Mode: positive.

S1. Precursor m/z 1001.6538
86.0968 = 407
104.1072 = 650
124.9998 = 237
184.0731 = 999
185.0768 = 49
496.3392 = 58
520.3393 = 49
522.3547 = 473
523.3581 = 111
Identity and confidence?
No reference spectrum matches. Formula: undetermined. By mass alone: 104.1072 C5H14NO+, 86.0968 C5H12N+. Often a marker: 104.1072 (choline); isomers are possible. Retention 3.0 min.

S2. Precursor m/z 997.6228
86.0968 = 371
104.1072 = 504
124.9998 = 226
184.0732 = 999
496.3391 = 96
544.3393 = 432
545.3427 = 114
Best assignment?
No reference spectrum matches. Formula: undetermined. By mass alone: 104.1072 C5H14NO+, 86.0968 C5H12N+. Often a marker: 104.1072 (choline); isomers are possible. Retention 2.9 min.

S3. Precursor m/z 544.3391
60.0814 = 82 C3H10N+
86.0968 = 345 C5H12N+
104.1072 = 198 C5H14NO+
124.9998 = 226
184.0731 = 999
185.0766 = 47
544.3392 = 57 C26H52NNaO7P+ precursor
Which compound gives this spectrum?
Ion formula probably C26H52NNaO7P+. Another ion of the same compound would help confirm this. Retention 2.9 min.

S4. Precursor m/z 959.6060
69.0704 = 129 C5H9+
81.0703 = 92 C6H9+
83.0859 = 90 C6H11+
95.0859 = 92 C7H11+
98.9844 = 72 H4O4P+
104.1072 = 82 C5H14NO+
184.0732 = 118 C5H15NO4P+
308.2939 = 122 C20H38NO+
339.2885 = 999 C21H39O3+
340.2918 = 196
462.2970 = 501 C23H45NO6P+
463.3005 = 111
480.3074 = 892
481.3106 = 200
What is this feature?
Ion formula probably C46H93N2O14P2+. Retention 3.0 min.

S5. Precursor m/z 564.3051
60.0814 = 101 C3H10N+
67.0548 = 44 C5H7+
71.0735 = 59
79.0547 = 44 C6H7+
86.0968 = 437 C5H12N+
91.0546 = 46 C7H7+
104.1072 = 999 C5H14NO+
124.9998 = 146
146.9816 = 122 C2H5NaO4P+
184.0732 = 640
505.2321 = 258 C25H39NaO7P+ (loss of C3H9N)
506.2353 = 76
564.3052 = 115 C28H48NNaO7P+ precursor
Which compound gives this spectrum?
Tentatively the lipid LPC 20:5 (C28H48NO7P, [M+Na]+). Retention 2.8 min.

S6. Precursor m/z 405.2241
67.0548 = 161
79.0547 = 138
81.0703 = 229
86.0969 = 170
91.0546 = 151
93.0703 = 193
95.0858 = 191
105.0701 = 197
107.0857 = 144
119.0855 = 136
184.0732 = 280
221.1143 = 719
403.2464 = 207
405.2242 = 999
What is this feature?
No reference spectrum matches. Formula: undetermined. By mass alone: 119.0855 C9H11+, 107.0857 C8H11+, 105.0701 C8H9+, 95.0858 C7H11+, 93.0703 C7H9+, 91.0546 C7H7+, 86.0969 C5H12N+, 81.0703 C6H9+, 79.0547 C6H7+, 67.0548 C5H7+. Often a marker: 91.0546 (benzyl or tropylium); isomers are possible. Retention 2.8 min.

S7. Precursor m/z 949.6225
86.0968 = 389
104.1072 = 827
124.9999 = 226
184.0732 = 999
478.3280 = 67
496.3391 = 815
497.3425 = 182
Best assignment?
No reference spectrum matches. Formula: undetermined. By mass alone: 104.1072 C5H14NO+, 86.0968 C5H12N+. Often a marker: 104.1072 (choline); isomers are possible. Retention 2.9 min.

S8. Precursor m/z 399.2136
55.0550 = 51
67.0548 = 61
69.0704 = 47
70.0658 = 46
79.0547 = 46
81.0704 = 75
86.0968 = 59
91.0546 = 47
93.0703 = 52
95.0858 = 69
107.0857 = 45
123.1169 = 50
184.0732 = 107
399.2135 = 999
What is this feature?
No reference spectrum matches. Formula candidates: C19H31N2O7+ 0.21. By mass alone: 123.1169 C9H15+, 107.0857 C8H11+, 95.0858 C7H11+, 93.0703 C7H9+, 91.0546 C7H7+, 86.0968 C5H12N+, 81.0704 C6H9+, 79.0547 C6H7+, 70.0658 C4H8N+, 69.0704 C5H9+, 67.0548 C5H7+, 55.0550 C4H7+. Often a marker: 91.0546 (benzyl or tropylium), 70.0658 (proline immonium); isomers are possible. Retention 2.8 min.

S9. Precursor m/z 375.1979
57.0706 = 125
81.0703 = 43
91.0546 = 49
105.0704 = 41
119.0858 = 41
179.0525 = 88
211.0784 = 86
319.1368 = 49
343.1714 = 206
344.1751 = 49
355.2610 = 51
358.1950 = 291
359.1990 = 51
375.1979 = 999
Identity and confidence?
Probably not a sample metabolite as such: iron adduct ion, FeC18H38NOCl+. Retention 2.9 min.

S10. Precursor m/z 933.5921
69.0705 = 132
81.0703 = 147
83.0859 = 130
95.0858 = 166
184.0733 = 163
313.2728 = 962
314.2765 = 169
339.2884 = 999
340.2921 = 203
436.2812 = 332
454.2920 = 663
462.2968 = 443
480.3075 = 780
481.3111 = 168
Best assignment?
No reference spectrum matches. Formula: undetermined. By mass alone: 95.0858 C7H11+, 83.0859 C6H11+, 81.0703 C6H9+, 69.0705 C5H9+. Retention 2.9 min.

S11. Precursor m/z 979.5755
79.0547 = 200 C6H7+
81.0703 = 168 C6H9+
86.0968 = 238 C5H12N+
91.0546 = 250 C7H7+
93.0702 = 180 C7H9+
104.1072 = 365 C5H14NO+
184.0732 = 505 C5H15NO4P+
313.2729 = 407 C19H37O3+
385.2729 = 999
386.2762 = 217
454.2918 = 223
508.2816 = 279
526.2924 = 630
527.2952 = 175
Annotation?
Likely the lipid LPC 16:3 (C24H44NO7P, [2M+H]+). Another ion of the same compound would help confirm this. Retention 2.9 min.

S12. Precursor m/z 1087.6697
86.0968 = 392 C5H12N+
104.1071 = 419 C5H14NO+
124.9997 = 267 C2H6O4P+
184.0730 = 999 C5H15NO4P+
520.3389 = 220
521.3423 = 46
544.3390 = 61
568.3383 = 225
569.3416 = 52
What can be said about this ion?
Ion formula probably C56H101N2O14P2+. Retention 2.9 min.

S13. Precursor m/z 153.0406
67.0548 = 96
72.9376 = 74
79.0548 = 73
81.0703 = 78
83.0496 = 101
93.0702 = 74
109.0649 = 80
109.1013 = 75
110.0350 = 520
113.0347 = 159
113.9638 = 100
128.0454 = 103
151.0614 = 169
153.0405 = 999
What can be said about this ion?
Ion formula probably C5H5N4O2+. Retention 2.8 min.

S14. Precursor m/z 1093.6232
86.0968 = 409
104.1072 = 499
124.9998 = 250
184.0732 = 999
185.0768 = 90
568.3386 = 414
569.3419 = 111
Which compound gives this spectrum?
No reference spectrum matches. Formula: undetermined. By mass alone: 104.1072 C5H14NO+, 86.0968 C5H12N+. Often a marker: 104.1072 (choline); isomers are possible. Retention 2.9 min.

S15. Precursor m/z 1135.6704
86.0968 = 419 C5H12N+
98.9844 = 45 H4O4P+
104.1072 = 587 C5H14NO+
124.9998 = 286 C2H6O4P+
184.0732 = 999 C5H15NO4P+
185.0767 = 44
550.3289 = 50
568.3386 = 621
569.3419 = 149
What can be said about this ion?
Ion formula probably C60H101N2O14P2+. Retention 2.9 min.

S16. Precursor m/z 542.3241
60.0814 = 98 C3H10N+
86.0968 = 374 C5H12N+
104.1072 = 293 C5H14NO+
124.9998 = 242
184.0732 = 999
185.0767 = 51
542.3239 = 71 C26H50NNaO7P+ precursor
What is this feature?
Ion formula probably C26H50NNaO7P+. Another ion of the same compound would help confirm this. Retention 2.8 min.

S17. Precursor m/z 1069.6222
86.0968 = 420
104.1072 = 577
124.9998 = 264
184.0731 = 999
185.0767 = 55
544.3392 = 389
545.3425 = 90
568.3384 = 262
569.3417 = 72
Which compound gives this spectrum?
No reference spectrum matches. Formula: undetermined. By mass alone: 104.1072 C5H14NO+, 86.0968 C5H12N+. Often a marker: 104.1072 (choline); isomers are possible. Retention 2.9 min.

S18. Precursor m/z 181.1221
79.0547 = 94 C6H7+ (loss of C5H10O2)
81.0703 = 110 C6H9+ (loss of C5H8O2)
93.0702 = 129 C7H9+ (loss of C4H8O2)
95.0858 = 143 C7H11+ (loss of C4H6O2)
105.0337 = 82
107.0857 = 205 C8H11+ (loss of C3H6O2)
111.0442 = 80 C6H7O2+ (loss of C5H10)
113.9638 = 99
121.1011 = 135 C9H13+ (loss of C2H4O2)
125.0596 = 86 C7H9O2+ (loss of C4H8)
135.1167 = 246 C10H15+ (loss of CH2O2)
136.0757 = 95
163.1114 = 203 C11H15O+ (loss of H2O)
181.1219 = 999 C11H17O2+ precursor
Identity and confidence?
Ion C11H17O2+, likely [M+H]+ of C11H16O2; structure open. Retention 2.9 min.
Ranked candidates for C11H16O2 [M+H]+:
  0.30 Dihydroactinidiolide, CC1(C)CCCC2(C)OC(=O)C=C12
  0.04 3,7-dimethylnona-2,4,6-trienoic acid, CCC(C)=CC=CC(C)=CC(=O)O
  0.66 none of these

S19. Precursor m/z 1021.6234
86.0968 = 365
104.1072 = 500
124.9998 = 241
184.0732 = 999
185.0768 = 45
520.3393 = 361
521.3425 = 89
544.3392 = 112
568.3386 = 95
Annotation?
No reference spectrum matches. Formula: undetermined. By mass alone: 104.1072 C5H14NO+, 86.0968 C5H12N+. Often a marker: 104.1072 (choline); isomers are possible. Retention 2.9 min.

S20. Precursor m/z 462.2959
55.0549 = 269 C4H7+
67.0548 = 377 C5H7+
69.0704 = 275 C5H9+
81.0703 = 406 C6H9+
84.0812 = 397 C5H10N+
95.0859 = 377 C7H11+
98.9845 = 333 H4O4P+
155.0101 = 505 C3H8O5P+
292.2992 = 999 C20H38N+ (loss of C3H7O6P)
308.2940 = 401 C20H38NO+ (loss of C3H7O5P)
310.3096 = 746 C20H40NO+ (loss of C3H5O5P)
444.2867 = 224 C23H43NO5P+ (loss of H2O)
446.3020 = 534
462.2975 = 656 C23H45NO6P+ precursor
Which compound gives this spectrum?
Ion formula probably C23H45NO6P+. Retention 3.0 min.

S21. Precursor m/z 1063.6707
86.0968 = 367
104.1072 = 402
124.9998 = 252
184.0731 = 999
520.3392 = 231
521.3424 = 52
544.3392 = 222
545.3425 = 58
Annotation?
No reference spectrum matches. Formula: undetermined. By mass alone: 104.1072 C5H14NO+, 86.0968 C5H12N+. Often a marker: 104.1072 (choline); isomers are possible. Retention 2.9 min.

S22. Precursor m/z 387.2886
67.0548 = 266 C5H7+
81.0704 = 443 C6H9+
91.0546 = 264 C7H7+
93.0702 = 383 C7H9+
95.0858 = 450 C7H11+
105.0702 = 410 C8H9+
107.0857 = 390 C8H11+
119.0856 = 400 C9H11+
133.1011 = 356 C10H13+
145.1010 = 297 C11H13+
147.1168 = 304 C11H15+
159.1166 = 418 C12H15+
369.2781 = 999 C25H37O2+ (loss of H2O)
387.2885 = 379 C25H39O3+ precursor
Which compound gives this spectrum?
Likely COC(=O)CCC(C)C1CCC2C3C(O)C(O)C4CC(O)CCC4(C)C3CCC12C or a close isomer (C25H42O5, [M+H-2H2O]+). Class: Steroids and steroid derivatives. Retention 2.8 min.
Ranked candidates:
  0.22 COC(=O)CCC(C)C1CCC2C3C(O)C(O)C4CC(O)CCC4(C)C3CCC12C as [M+H-2H2O]+
  0.08 COC(=O)CCC(C)C1CCC2C3C(O)CC4(O)CC(O)CCC4(C)C3CCC12C as [M+H-2H2O]+
  0.04 COC(=O)CCC(C)C1CCC2C3CC(=O)C4CC(O)CCC4(C)C3CCC12C as [M+H-H2O]+
  0.66 none of these

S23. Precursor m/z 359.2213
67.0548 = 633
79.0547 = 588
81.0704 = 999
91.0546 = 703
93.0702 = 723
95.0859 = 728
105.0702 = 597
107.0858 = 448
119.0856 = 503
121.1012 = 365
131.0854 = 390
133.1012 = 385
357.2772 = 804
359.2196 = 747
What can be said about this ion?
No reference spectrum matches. Formula: undetermined. By mass alone: 133.1012 C10H13+, 131.0854 C10H11+, 121.1012 C9H13+, 119.0856 C9H11+, 107.0858 C8H11+, 105.0702 C8H9+, 95.0859 C7H11+, 93.0702 C7H9+, 91.0546 C7H7+, 81.0704 C6H9+, 79.0547 C6H7+, 67.0548 C5H7+. Often a marker: 91.0546 (benzyl or tropylium); isomers are possible. Retention 2.8 min.

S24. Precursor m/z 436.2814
57.0705 = 259 C4H9+
71.0862 = 159 C5H11+
81.0705 = 162 C6H9+
83.0858 = 53 C6H11+
85.1018 = 65 C6H13+
95.0859 = 139 C7H11+
98.9844 = 426 H4O4P+
155.0102 = 999 C3H8O5P+
239.2368 = 59 C16H31O+ (loss of C5H12NO5P)
282.2782 = 475 C18H36NO+ (loss of C3H7O5P)
283.2822 = 55
393.2397 = 656 C19H38O6P+ (loss of C2H5N)
394.2438 = 65
436.2819 = 662 C21H43NO6P+ precursor
Annotation?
Likely the lipid LPE 16:0 (C21H44NO7P, [M+H-H2O]+). Retention 2.9 min.

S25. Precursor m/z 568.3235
58.0658 = 58 C3H8N+
59.0736 = 68
60.0814 = 110 C3H10N+
71.0735 = 44
86.0968 = 424 C5H12N+
104.1072 = 533 C5H14NO+
105.1106 = 42
124.9998 = 232 C2H6O4P+
184.0732 = 999 C5H15NO4P+
185.0767 = 80
What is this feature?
Tentatively the lipid PC 18:1;O2 (C26H50NO10P, [M+H]+). Retention 2.8 min.

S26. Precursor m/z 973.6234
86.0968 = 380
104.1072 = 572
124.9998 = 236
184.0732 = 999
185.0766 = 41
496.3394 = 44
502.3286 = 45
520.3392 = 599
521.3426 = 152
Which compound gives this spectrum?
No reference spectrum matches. Formula: undetermined. By mass alone: 104.1072 C5H14NO+, 86.0968 C5H12N+. Often a marker: 104.1072 (choline); isomers are possible. Retention 2.9 min.

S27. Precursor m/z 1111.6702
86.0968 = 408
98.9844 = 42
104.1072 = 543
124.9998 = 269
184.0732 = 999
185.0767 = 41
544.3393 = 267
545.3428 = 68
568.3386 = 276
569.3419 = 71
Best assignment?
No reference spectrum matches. Formula: undetermined. By mass alone: 104.1072 C5H14NO+, 86.0968 C5H12N+. Often a marker: 104.1072 (choline); isomers are possible. Retention 2.9 min.

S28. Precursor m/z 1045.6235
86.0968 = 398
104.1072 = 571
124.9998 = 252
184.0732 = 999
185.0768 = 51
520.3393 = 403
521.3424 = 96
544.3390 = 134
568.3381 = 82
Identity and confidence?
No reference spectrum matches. Formula: undetermined. By mass alone: 104.1072 C5H14NO+, 86.0968 C5H12N+. Often a marker: 104.1072 (choline); isomers are possible. Retention 2.9 min.

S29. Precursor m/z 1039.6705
86.0968 = 368 C5H12N+
104.1072 = 380 C5H14NO+
124.9998 = 239 C2H6O4P+
184.0732 = 999 C5H15NO4P+
185.0767 = 40
520.3393 = 416
521.3426 = 93
Annotation?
Ion formula probably C52H101N2O14P2+. Retention 2.9 min.

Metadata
Source: Mus musculus
MS platform: Q Exactive Plus
Health: acute Chagas disease
Method: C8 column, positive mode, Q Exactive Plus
Time: 17 days after infection
Treatment: infected, vehicle (water)
Strain: C3H/HeJ
Material: liver
Data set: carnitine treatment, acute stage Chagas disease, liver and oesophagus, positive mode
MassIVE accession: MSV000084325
